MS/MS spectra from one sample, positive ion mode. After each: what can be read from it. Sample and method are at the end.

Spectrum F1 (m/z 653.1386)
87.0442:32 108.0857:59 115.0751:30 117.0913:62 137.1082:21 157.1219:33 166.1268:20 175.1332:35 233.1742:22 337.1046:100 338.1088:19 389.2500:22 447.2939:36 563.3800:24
Low-mass fragments fit 137.1082 C8H13N2+, 87.0442 C4H7O2+. No confident formula. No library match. tR 676 s.

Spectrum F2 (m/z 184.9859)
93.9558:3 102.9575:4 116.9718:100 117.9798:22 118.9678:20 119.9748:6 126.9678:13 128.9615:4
Likely inorganic or metal-containing ion. tR 667 s.

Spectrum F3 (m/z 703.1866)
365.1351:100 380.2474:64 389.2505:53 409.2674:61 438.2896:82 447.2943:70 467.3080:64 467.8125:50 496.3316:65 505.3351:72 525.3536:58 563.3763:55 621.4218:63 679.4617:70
No confident formula. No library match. tR 707 s.

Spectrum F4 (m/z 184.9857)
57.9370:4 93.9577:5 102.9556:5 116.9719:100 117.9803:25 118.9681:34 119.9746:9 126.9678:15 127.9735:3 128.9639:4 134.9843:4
Likely inorganic or metal-containing ion. tR 657 s.

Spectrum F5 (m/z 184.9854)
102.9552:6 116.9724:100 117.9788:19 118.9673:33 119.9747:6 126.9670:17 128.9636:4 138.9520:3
Likely inorganic or metal-containing ion. tR 706 s.

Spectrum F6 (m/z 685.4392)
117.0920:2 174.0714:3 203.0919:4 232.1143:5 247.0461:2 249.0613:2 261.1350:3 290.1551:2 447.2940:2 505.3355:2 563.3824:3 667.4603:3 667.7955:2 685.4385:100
Best ion formula, uncertain: C42H63NaO4P+. This ion alone may not settle the call. tR 681 s.

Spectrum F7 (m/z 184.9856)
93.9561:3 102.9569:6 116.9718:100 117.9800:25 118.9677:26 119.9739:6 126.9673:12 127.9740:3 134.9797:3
Likely inorganic or metal-containing ion. tR 662 s.

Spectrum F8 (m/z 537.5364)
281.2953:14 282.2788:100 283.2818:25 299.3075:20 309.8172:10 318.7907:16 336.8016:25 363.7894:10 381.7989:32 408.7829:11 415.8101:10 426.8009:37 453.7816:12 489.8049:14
Tentatively N-[2-(hexadecanoylamino)ethyl]hexadecanamide, CCCCCCCCCCCCCCCC(=O)NCCNC(=O)CCCCCCCCCCCCCCC or a related isomer (C34H68N2O2, [M+H]+). Much of the strong signal is not assigned to this ion. tR 681 s.

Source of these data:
Species: Homo sapiens
Acquired on: maXis
Preparation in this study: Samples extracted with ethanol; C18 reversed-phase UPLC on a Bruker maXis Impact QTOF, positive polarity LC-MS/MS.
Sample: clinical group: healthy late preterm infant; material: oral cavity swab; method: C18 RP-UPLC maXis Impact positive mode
